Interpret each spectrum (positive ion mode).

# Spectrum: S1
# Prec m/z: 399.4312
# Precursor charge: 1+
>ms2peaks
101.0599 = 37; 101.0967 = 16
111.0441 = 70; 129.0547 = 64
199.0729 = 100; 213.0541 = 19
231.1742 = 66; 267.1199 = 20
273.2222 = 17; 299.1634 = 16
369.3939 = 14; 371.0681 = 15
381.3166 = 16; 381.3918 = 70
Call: No confident formula. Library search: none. It comes off at 2332 s.

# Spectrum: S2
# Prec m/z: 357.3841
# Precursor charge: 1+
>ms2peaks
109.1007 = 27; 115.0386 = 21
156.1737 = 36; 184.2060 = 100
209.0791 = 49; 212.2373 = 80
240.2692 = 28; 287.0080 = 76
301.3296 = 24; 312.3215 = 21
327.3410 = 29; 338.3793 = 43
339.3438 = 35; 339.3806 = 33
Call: Small ions: 156.1737 C10H22N+. No confident formula. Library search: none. It comes off at 2334 s.

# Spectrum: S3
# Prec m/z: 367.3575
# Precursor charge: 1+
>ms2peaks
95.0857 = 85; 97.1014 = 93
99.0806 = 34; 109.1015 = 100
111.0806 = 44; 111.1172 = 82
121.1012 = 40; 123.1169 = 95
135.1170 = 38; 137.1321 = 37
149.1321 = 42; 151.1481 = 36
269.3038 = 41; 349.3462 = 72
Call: A weak lead: FA 24:1, C24H46O2, [M+H]+. (p = 0.54). It comes off at 2335 s.
Peak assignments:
  95.0857 C7H11+
  97.1014 C7H13+
  99.0806 C6H11O+
  109.1015 C8H13+
  111.0806 C7H11O+
  111.1172 C8H15+
  121.1012 C9H13+
  123.1169 C9H15+
  135.1170 C10H15+
  137.1321 C10H17+
  149.1321 C11H17+
  151.1481 C11H19+
  349.3462 C24H45O+ loss of H2O

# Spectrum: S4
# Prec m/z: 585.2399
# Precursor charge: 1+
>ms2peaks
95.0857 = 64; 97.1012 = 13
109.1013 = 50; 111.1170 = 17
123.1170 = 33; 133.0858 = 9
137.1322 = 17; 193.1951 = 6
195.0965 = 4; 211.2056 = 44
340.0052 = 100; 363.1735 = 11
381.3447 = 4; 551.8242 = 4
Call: Small ions: 137.1322 C10H17+, 123.1170 C9H15+, 111.1170 C8H15+, 109.1013 C8H13+, 97.1012 C7H13+, 95.0857 C7H11+. No confident formula. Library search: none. It comes off at 2339 s.

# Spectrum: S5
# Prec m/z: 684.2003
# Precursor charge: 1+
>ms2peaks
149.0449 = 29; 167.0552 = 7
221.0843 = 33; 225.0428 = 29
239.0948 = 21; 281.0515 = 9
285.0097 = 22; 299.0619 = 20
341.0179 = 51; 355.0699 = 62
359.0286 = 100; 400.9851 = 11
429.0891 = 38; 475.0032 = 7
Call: Likely siloxane background ion. (p = 0.95). It comes off at 2363 s.

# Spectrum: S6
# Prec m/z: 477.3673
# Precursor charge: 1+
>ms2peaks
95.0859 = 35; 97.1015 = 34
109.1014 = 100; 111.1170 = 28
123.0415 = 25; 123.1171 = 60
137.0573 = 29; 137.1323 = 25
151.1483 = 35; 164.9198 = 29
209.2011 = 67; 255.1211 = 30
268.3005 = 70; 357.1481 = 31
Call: Small ions: 151.1483 C11H19+, 137.1323 C10H17+, 123.1171 C9H15+, 111.1170 C8H15+, 109.1014 C8H13+, 97.1015 C7H13+, 95.0859 C7H11+. No confident formula. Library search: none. It comes off at 2366 s.

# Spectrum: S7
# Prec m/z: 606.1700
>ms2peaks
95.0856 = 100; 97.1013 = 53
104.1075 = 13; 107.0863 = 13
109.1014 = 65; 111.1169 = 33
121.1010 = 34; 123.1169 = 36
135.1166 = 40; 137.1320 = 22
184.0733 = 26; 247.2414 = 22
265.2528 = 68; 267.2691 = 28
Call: Small ions: 135.1166 C10H15+, 123.1169 C9H15+, 121.1010 C9H13+, 111.1169 C8H15+, 109.1014 C8H13+, 107.0863 C8H11+, 104.1075 C5H14NO+, 97.1013 C7H13+, 95.0856 C7H11+. No confident formula. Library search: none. It comes off at 2367 s.

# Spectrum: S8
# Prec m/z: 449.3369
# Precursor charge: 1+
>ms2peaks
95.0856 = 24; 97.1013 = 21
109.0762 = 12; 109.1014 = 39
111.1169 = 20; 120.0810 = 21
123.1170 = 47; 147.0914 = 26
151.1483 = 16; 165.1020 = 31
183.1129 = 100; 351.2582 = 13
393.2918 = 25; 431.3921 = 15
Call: Small ions: 151.1483 C11H19+, 147.0914 C9H11N2+, 123.1170 C9H15+, 120.0810 C8H10N+, 111.1169 C8H15+, 109.1014 C8H13+, 109.0762 C6H9N2+, 97.1013 C7H13+, 95.0856 C7H11+. Ranked ion formulas (unconfirmed): C26H45N2O4+ 0.38. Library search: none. It comes off at 2370 s.

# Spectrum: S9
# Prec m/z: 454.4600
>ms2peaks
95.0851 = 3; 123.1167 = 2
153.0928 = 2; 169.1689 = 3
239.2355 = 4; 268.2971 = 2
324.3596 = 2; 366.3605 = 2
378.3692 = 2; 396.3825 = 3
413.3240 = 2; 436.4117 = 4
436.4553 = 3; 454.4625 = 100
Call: Best ion formula, uncertain: C29H60NO2+. This scan alone may not settle the call. It comes off at 2374 s.

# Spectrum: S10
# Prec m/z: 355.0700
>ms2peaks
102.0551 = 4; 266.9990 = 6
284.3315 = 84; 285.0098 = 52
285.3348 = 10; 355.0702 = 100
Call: Likely siloxane background ion. (p = 0.95). It comes off at 2378 s.

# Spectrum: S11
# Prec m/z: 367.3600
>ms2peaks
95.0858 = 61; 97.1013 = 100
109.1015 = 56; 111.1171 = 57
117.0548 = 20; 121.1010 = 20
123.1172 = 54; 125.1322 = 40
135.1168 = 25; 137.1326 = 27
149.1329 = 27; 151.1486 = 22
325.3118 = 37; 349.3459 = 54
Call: Best ion formula, uncertain: C24H47O2+. (p = 0.68). It comes off at 2396 s.
Peak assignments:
  95.0858 C7H11+
  97.1013 C7H13+
  109.1015 C8H13+
  111.1171 C8H15+
  121.1010 C9H13+
  123.1172 C9H15+
  125.1322 C9H17+
  135.1168 C10H15+
  137.1326 C10H17+
  149.1329 C11H17+
  151.1486 C11H19+
  325.3118 C21H41O2+ loss of C3H6
  349.3459 C24H45O+ loss of H2O

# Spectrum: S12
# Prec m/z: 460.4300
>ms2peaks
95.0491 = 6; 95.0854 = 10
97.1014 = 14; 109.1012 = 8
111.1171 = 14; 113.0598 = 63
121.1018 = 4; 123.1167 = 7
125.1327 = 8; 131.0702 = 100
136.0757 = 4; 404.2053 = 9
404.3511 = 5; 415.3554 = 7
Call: Small ions: 125.1327 C9H17+, 123.1167 C9H15+, 111.1171 C8H15+, 109.1012 C8H13+, 97.1014 C7H13+, 95.0854 C7H11+. No confident formula. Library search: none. It comes off at 2397 s.

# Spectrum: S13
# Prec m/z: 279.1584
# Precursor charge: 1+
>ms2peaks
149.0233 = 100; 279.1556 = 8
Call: [M+H]+ of C16H22O4; a weak lead is Dibutyl phthalate, CCCCOC(=O)c1ccccc1C(=O)OCCCC or something close to it. (p = 0.51). It comes off at 2403 s.
Candidates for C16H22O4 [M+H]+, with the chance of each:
  Dibutyl phthalate, CCCCOC(=O)c1ccccc1C(=O)OCCCC (51%)
  Diisobutyl phthalate, CC(C)COC(=O)c1ccccc1C(=O)OCC(C)C (7%)
  MEHP, CCCCC(CC)COC(=O)c1ccccc1C(=O)O (5%)
  not listed (37%)
Peak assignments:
  149.0233 C8H5O3+

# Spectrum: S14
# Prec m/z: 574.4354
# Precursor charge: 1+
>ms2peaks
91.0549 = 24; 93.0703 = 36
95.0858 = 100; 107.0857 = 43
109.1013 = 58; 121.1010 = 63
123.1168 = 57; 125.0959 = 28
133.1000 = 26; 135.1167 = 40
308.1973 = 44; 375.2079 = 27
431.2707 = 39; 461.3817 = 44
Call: Small ions: 135.1167 C10H15+, 123.1168 C9H15+, 121.1010 C9H13+, 109.1013 C8H13+, 107.0857 C8H11+, 95.0858 C7H11+, 93.0703 C7H9+, 91.0549 C7H7+. No confident formula. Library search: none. It comes off at 2405 s.

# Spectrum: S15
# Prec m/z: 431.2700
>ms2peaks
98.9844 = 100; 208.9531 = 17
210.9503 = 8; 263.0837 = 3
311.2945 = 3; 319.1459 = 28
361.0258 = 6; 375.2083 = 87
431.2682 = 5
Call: Best ion formula, uncertain: C28H35N2O2+. This scan alone may not settle the call. It comes off at 2408 s.

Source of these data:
Organism or sample type: Homo sapiens
Mass spectrometer: LTQ Orbitrap Velos
Method: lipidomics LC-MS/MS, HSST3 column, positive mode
Time: 24 h
Material: primary lung fibroblasts
Treatment: icMERS-CoV infection
Data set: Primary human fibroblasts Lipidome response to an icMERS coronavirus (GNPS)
